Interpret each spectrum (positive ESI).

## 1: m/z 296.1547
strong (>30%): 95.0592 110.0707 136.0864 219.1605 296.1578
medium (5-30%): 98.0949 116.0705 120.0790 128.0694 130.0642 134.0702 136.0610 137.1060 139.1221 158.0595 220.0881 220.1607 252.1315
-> Small ions: 116.0705 C5H10NO2+, 98.0949 C6H12N+. tR 110 s.

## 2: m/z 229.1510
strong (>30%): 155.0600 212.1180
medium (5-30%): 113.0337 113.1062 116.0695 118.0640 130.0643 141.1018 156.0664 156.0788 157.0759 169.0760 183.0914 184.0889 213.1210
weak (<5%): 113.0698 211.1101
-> Ion formula probably C11H21N2O3+. This spectrum alone may not be enough to confirm it. Some main peaks are unassigned, so the spectrum may be mixed. tR 111 s.

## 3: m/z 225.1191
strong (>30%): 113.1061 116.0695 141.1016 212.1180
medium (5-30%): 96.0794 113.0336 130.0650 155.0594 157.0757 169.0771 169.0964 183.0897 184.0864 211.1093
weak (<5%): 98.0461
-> Ion formula probably C11H17N2O3+. A better scan would help confirm this. Estimated probability 0.74. tR 114 s.
Fragment ions: 169.0964 C8H13N2O2+ loss of C3H4O | 157.0757 C10H9N2+ loss of CH8O3 | 155.0594 C10H7N2+ loss of CH10O3 | 141.1016 C7H13N2O+ loss of C4H4O2 | 130.0650 C9H8N+ loss of C2H9NO3 | 116.0695 C5H10NO2+ | 113.1061 C6H13N2+ | 113.0336 C4H5N2O2+ | 96.0794 C6H10N+

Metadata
Source: Photorhabdus or Xenorhabdus
MS platform: impact
Preparation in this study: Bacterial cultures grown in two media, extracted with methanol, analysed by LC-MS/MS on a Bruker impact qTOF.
Method: Bruker impact qTOF LC-MS/MS
Extract: methanol
Material: bacterial culture extract
Dataset: PhotoXeno Thai screen
MassIVE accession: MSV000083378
